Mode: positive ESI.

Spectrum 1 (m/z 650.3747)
20-100% at m/z 97.1013 [C7H13+], 125.0961 [C8H13O+], 189.1123 [C9H17O4+], 227.1279 [C12H19O4+], 245.1384 [C12H21O5+].
5-20% at m/z 55.0547 [C4H7+], 67.0546 [C5H7+], 83.0856 [C6H11+], 107.0855 [C8H11+], 109.1013 [C8H13+], 155.1068 [C9H15O2+], 171.1019 [C9H15O3+], 173.1173 [C9H17O3+], 213.1120 [C11H17O4+], 228.1315, 397.2225 [C21H33O7+], 399.2380 [C21H35O7+], 415.2333 [C21H35O8+], 427.2330 [C22H35O8+], 428.2364, 445.2435 [C22H37O9+].
0-5% at m/z 135.0803 [C9H11O+].
What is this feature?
Ion formula probably C31H56NO13+. Observed at 4.4 min.

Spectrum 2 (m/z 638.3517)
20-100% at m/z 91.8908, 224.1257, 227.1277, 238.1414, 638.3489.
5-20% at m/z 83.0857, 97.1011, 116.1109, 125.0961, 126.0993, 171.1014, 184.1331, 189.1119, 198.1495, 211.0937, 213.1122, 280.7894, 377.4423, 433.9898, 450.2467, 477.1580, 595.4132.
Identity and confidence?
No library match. Formula: undetermined. Small ions: 171.1014 C9H15O3+, 125.0961 C8H13O+, 97.1011 C7H13+, 83.0857 C6H11+. Observed at 4.4 min.

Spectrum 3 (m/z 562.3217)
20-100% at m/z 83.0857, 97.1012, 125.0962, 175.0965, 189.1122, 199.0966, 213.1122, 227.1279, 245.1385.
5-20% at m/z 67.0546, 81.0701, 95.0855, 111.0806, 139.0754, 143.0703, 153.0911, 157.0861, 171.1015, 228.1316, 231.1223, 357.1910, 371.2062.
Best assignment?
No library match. Candidate ion formulas, none certain: C27H48NO11+, score 0.68. Assuming C27H48NO11+: fragment formulas: 371.2062 C19H31O7+, 357.1910 C18H29O7+, 245.1385 C12H21O5+, 231.1223 C11H19O5+, 227.1279 C12H19O4+, 213.1122 C11H17O4+, 199.0966 C10H15O4+, 189.1122 C9H17O4+, 175.0965 C8H15O4+, 171.1015 C9H15O3+, 157.0861 C8H13O3+, 153.0911 C9H13O2+, 143.0703 C7H11O3+, 139.0754 C8H11O2+, 125.0962 C8H13O+, 111.0806 C7H11O+, 97.1012 C7H13+, 95.0855 C7H11+, 83.0857 C6H11+, 81.0701 C6H9+, 67.0546 C5H7+. Observed at 4.4 min.

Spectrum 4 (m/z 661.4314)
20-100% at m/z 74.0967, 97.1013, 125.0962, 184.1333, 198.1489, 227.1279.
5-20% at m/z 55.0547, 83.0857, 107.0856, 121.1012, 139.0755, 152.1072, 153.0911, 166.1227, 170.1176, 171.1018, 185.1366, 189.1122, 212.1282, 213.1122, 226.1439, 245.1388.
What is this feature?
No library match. Formula: undetermined. Small ions: 171.1018 C9H15O3+, 170.1176 C9H16NO2+, 166.1227 C10H16NO+, 152.1072 C9H14NO+, 139.0755 C8H11O2+, 125.0962 C8H13O+, 121.1012 C9H13+, 107.0856 C8H11+, 97.1013 C7H13+, 83.0857 C6H11+, 74.0967 C4H12N+, 55.0547 C4H7+. Observed at 4.4 min.

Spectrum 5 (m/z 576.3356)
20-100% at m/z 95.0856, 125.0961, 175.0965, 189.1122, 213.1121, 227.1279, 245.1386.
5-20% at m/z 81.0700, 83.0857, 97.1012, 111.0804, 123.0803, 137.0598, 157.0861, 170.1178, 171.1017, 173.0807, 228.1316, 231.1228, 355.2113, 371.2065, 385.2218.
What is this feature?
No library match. Formula: undetermined. Small ions: 171.1017 C9H15O3+, 170.1178 C9H16NO2+, 157.0861 C8H13O3+, 125.0961 C8H13O+, 123.0803 C8H11O+, 111.0804 C7H11O+, 97.1012 C7H13+, 95.0856 C7H11+, 83.0857 C6H11+, 81.0700 C6H9+. Observed at 4.4 min.

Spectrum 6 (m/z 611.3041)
20-100% at m/z 83.0857 [C6H11+], 97.1012 [C7H13+], 125.0962 [C8H13O+], 197.0783 [C8H14NaO4+], 211.0941 [C9H16NaO4+], 213.1124 [C11H17O4+], 227.1278 [C12H19O4+], 423.1990 [C20H32NaO8+], 437.2148 [C21H34NaO8+], 611.3043 [C29H48NaO12+ (precursor)].
5-20% at m/z 55.0547 [C4H7+], 67.0546 [C5H7+], 107.0856 [C8H11+], 111.0805 [C7H11O+], 157.0861 [C8H13O3+], 171.1015 [C9H15O3+], 175.0964 [C8H15O4+], 189.1121 [C9H17O4+], 212.0977, 249.1098 [C12H18NaO4+], 424.2024, 438.2180.
Annotation?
Ion formula probably C29H48NaO12+. Observed at 4.5 min.

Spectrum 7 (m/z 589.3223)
20-100% at m/z 83.0857 [C6H11+], 97.1014 [C7H13+], 111.0805 [C7H11O+], 123.0805 [C8H11O+], 125.0962 [C8H13O+], 175.0965 [C8H15O4+], 189.1123 [C9H17O4+], 213.1122 [C11H17O4+], 227.1280 [C12H19O4+].
5-20% at m/z 55.0547 [C4H7+], 95.0857 [C7H11+], 107.0856 [C8H11+], 135.0804 [C9H11O+], 141.0914 [C8H13O2+], 153.0910 [C9H13O2+], 157.0859 [C8H13O3+], 171.1017 [C9H15O3+], 184.1333, 228.1315, 245.1384 [C12H21O5+], 383.2061 [C20H31O7+], 401.2174 [C20H33O8+].
What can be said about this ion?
Ion formula probably C29H49O12+. Observed at 4.5 min.

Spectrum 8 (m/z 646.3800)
20-100% at m/z 97.1013 [C7H13+], 107.0856 [C8H11+], 123.0805 [C8H11O+], 125.0962 [C8H13O+], 153.0912 [C9H13O2+], 184.1333 [C10H18NO2+], 189.1122 [C9H17O4+], 198.1490 [C11H20NO2+], 227.1281 [C12H19O4+].
5-20% at m/z 55.0548 [C4H7+], 74.0967 [C4H12N+], 79.0545 [C6H7+], 81.0700 [C6H9+], 83.0856 [C6H11+], 95.0855 [C7H11+], 135.0805 [C9H11O+], 139.0755 [C8H11O2+], 170.1176 [C9H16NO2+], 171.1017 [C9H15O3+], 228.1316, 397.2211 [C21H33O7+], 413.2170 [C21H33O8+].
Which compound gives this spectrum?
Ion formula probably C32H56NO12+. Confidence 0.63. Observed at 4.5 min.

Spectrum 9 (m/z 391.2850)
20-100% at m/z 71.0859 [C5H11+], 149.0234 [C8H5O3+], 355.2847.
5-20% at m/z 57.0704 [C4H9+], 67.0546 [C5H7+], 69.0702 [C5H9+], 81.0701 [C6H9+], 83.0857 [C6H11+], 93.0700 [C7H9+], 95.0855 [C7H11+], 97.1013 [C7H13+], 109.1013 [C8H13+], 121.1013 [C9H13+], 123.1169 [C9H15+], 147.1168 [C11H15+], 150.0268, 167.0340 [C8H7O4+], 245.2267 [C18H29+], 263.2371 [C18H31O+], 356.2874, 373.2950.
0-5% at m/z 161.1327 [C12H17+].
What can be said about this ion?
Tentatively 2-(14-methylpentadecoxycarbonyl)benzoic acid, CC(C)CCCCCCCCCCCCCOC(=O)c1ccccc1C(=O)O or a related isomer (C24H38O4, [M+H]+). Confidence 0.50. Observed at 4.5 min.

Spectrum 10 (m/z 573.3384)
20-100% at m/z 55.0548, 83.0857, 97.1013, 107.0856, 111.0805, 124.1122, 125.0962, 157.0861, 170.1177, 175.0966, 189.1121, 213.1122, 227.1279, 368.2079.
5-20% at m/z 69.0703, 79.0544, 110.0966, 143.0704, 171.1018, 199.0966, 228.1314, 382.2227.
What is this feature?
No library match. Candidate ion formulas, none certain: C28H49N2O10+, score 0.63. Assuming C28H49N2O10+: main product ions: 382.2227 C20H32NO6+, 368.2079 C19H30NO6+, 227.1279 C12H19O4+, 213.1122 C11H17O4+, 199.0966 C10H15O4+, 189.1121 C9H17O4+, 175.0966 C8H15O4+, 171.1018 C9H15O3+, 170.1177 C9H16NO2+, 157.0861 C8H13O3+, 143.0704 C7H11O3+, 125.0962 C8H13O+, 124.1122 C8H14N+, 111.0805 C7H11O+, 110.0966 C7H12N+, 107.0856 C8H11+, 97.1013 C7H13+, 83.0857 C6H11+, 79.0544 C6H7+, 69.0703 C5H9+, 55.0548 C4H7+. Observed at 4.6 min.

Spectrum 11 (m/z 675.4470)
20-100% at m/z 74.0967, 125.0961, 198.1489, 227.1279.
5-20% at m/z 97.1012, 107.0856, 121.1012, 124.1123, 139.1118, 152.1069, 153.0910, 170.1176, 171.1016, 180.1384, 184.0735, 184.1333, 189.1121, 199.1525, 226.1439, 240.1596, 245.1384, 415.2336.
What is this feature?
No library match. Formula: undetermined. Small ions: 171.1016 C9H15O3+, 170.1176 C9H16NO2+, 152.1069 C9H14NO+, 139.1118 C9H15O+, 125.0961 C8H13O+, 124.1123 C8H14N+, 121.1012 C9H13+, 107.0856 C8H11+, 97.1012 C7H13+, 74.0967 C4H12N+. Observed at 4.6 min.

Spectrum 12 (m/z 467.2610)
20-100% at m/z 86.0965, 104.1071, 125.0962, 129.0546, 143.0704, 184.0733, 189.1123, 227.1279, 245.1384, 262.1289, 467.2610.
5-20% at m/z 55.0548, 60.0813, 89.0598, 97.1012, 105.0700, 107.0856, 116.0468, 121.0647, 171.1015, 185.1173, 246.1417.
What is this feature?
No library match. Candidate ion formulas, none certain: C21H43N2O5S2+, score 0.10. Small ions: 171.1015 C9H15O3+, 143.0704 C7H11O3+, 129.0546 C6H9O3+, 125.0962 C8H13O+, 121.0647 C8H9O+, 107.0856 C8H11+, 105.0700 C8H9+, 104.1071 C5H14NO+, 97.1012 C7H13+, 89.0598 C4H9O2+, 86.0965 C5H12N+, 60.0813 C3H10N+, 55.0548 C4H7+. Possible markers: 104.1071 (choline). Observed at 4.6 min.

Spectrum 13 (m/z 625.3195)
20-100% at m/z 97.1012 [C7H13+], 125.0961 [C8H13O+], 211.0941 [C9H16NaO4+], 227.1279 [C12H19O4+], 437.2148 [C21H34NaO8+], 625.3197 [C30H50NaO12+ (precursor)].
5-20% at m/z 55.0547 [C4H7+], 67.0546 [C5H7+], 83.0857 [C6H11+], 107.0855 [C8H11+], 171.1016 [C9H15O3+], 189.1121 [C9H17O4+], 212.0975, 228.1309, 438.2181.
0-5% at m/z 69.0338, 126.0995, 135.0803 [C9H11O+], 143.1066, 193.0835, 197.0782, 225.1098.
What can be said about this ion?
Ion formula probably C30H50NaO12+. Observed at 4.6 min.

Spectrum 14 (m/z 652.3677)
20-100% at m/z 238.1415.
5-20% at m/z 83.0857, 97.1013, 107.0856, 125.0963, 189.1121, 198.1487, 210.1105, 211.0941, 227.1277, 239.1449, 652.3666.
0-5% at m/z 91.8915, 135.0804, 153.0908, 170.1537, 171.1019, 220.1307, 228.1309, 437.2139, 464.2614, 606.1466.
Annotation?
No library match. Formula: undetermined. Small ions: 125.0963 C8H13O+, 107.0856 C8H11+, 97.1013 C7H13+, 83.0857 C6H11+. Observed at 4.6 min.

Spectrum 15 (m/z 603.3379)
20-100% at m/z 83.0857 [C6H11+], 97.1014 [C7H13+], 125.0962 [C8H13O+], 153.0910 [C9H13O2+], 170.1175, 189.1122 [C9H17O4+], 198.1485, 227.1280 [C12H19O4+], 397.2217 [C21H33O7+].
5-20% at m/z 55.0548 [C4H7+], 67.0546 [C5H7+], 79.0545 [C6H7+], 93.0698 [C7H9+], 107.0855 [C8H11+], 111.0807 [C7H11O+], 135.0805 [C9H11O+], 171.1017 [C9H15O3+], 184.1331, 213.1121 [C11H17O4+], 228.1317, 245.1387 [C12H21O5+], 415.2327 [C21H35O8+].
What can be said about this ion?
Ion formula probably C30H51O12+. Observed at 4.6 min.

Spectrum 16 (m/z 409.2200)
20-100% at m/z 409.2198 [C20H34NaO7+ (precursor)].
5-20% at m/z 355.2847.
0-5% at m/z 57.0704 [C4H9+], 67.0545 [C5H7+], 69.0703 [C5H9+], 71.0859 [C5H11+], 81.0700 [C6H9+], 83.0857 [C6H11+], 89.0598 [C4H9O2+], 90.9766, 95.0855 [C7H11+], 97.1012 [C7H13+], 109.1012 [C8H13+], 123.1169 [C9H15+], 195.1225 [C8H19O5+], 245.2262 [C18H29+], 255.1198 [C11H20NaO5+], 263.2370 [C18H31O+], 269.1354 [C12H22NaO5+], 299.2581, 353.1939 [C17H30NaO6+], 373.2943.
Which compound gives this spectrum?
Ion formula probably C20H34NaO7+. Confidence 0.60. Observed at 4.7 min.

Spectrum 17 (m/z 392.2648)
20-100% at m/z 57.0704 [C4H9+], 149.0234 [C8H5O3+], 357.2274 [C19H33O6+].
5-20% at m/z 71.0859 [C5H11+], 83.0857 [C6H11+], 111.0805 [C7H11O+], 127.1118 [C8H15O+], 150.0267, 157.0859 [C8H13O3+], 167.0342 [C8H7O4+], 175.0970 [C8H15O4+], 201.1486 [C11H21O3+], 213.1121 [C11H17O4+], 231.1231 [C11H19O5+], 358.2311.
0-5% at m/z 55.0547, 69.0702, 97.1012, 109.1013 [C8H13+], 202.1516, 229.1437, 355.2847.
Which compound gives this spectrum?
Ion formula probably C19H38NO7+. Observed at 4.7 min.

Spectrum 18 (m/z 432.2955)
20-100% at m/z 119.0856 [C9H11+], 135.0805 [C9H11O+], 227.1279 [C12H19O4+].
5-20% at m/z 69.0338 [C4H5O+], 107.0856 [C8H11+], 120.0889.
0-5% at m/z 74.0966, 83.0493, 97.1013 [C7H13+], 111.0441, 125.0961 [C8H13O+], 129.0546, 133.0648, 136.0840, 147.0654, 189.1123, 228.1313.
Annotation?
Ion formula probably C22H42NO7+. Confidence 0.51. Observed at 4.7 min.

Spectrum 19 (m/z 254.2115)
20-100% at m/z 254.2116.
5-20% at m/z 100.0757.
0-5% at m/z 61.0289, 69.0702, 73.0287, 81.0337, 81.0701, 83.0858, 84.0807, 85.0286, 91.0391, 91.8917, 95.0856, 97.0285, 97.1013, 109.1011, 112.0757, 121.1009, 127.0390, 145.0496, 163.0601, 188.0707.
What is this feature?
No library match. Candidate ion formulas, none certain: C15H28NO2+, score 0.22. Small ions: 121.1009 C9H13+, 112.0757 C6H10NO+, 109.1011 C8H13+, 100.0757 C5H10NO+, 97.1013 C7H13+, 97.0285 C5H5O2+, 95.0856 C7H11+, 85.0286 C4H5O2+, 84.0807 C5H10N+, 83.0858 C6H11+, 81.0701 C6H9+, 81.0337 C5H5O+, 73.0287 C3H5O2+, 69.0702 C5H9+, 61.0289 C2H5O2+. Observed at 4.7 min.

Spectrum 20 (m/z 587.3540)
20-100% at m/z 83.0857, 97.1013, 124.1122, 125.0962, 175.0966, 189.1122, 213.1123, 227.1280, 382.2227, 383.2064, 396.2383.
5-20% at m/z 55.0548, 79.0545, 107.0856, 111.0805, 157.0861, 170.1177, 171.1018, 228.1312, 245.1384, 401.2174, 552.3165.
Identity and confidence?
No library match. Candidate ion formulas, none certain: C29H51N2O10+, score 0.71. Assuming C29H51N2O10+: main product ions: 552.3165 C29H46NO9+, 401.2174 C20H33O8+, 396.2383 C21H34NO6+, 383.2064 C20H31O7+, 382.2227 C20H32NO6+, 245.1384 C12H21O5+, 227.1280 C12H19O4+, 213.1123 C11H17O4+, 189.1122 C9H17O4+, 175.0966 C8H15O4+, 171.1018 C9H15O3+, 170.1177 C9H16NO2+, 157.0861 C8H13O3+, 125.0962 C8H13O+, 124.1122 C8H14N+, 111.0805 C7H11O+, 107.0856 C8H11+, 97.1013 C7H13+, 83.0857 C6H11+, 79.0545 C6H7+, 55.0548 C4H7+. Observed at 4.7 min.

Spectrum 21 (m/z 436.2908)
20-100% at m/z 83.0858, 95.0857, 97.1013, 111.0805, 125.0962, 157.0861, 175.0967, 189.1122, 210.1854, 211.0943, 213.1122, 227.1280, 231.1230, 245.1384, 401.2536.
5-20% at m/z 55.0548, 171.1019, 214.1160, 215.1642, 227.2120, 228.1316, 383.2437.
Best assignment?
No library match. Candidate ion formulas, none certain: C21H42NO8+, score 0.75. Assuming C21H42NO8+: fragments: 401.2536 C21H37O7+, 383.2437 C21H35O6+, 245.1384 C12H21O5+, 231.1230 C11H19O5+, 227.1280 C12H19O4+, 215.1642 C12H23O3+, 213.1122 C11H17O4+, 210.1854 C13H24NO+, 189.1122 C9H17O4+, 175.0967 C8H15O4+, 171.1019 C9H15O3+, 157.0861 C8H13O3+, 125.0962 C8H13O+, 111.0805 C7H11O+, 97.1013 C7H13+, 95.0857 C7H11+, 83.0858 C6H11+, 55.0548 C4H7+. Mass differences fit H2O + NH3 to 401.2536. Observed at 4.7 min.

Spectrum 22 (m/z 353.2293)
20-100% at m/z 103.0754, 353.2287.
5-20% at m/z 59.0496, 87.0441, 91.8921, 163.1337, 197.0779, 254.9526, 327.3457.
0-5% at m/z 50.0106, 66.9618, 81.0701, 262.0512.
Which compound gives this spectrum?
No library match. Formula: undetermined. Small ions: 103.0754 C5H11O2+, 87.0441 C4H7O2+, 59.0496 C3H7O+. Observed at 4.7 min.

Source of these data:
Organism or sample type: Homo sapiens
MS platform: Q Exactive
This injection: material: human milk
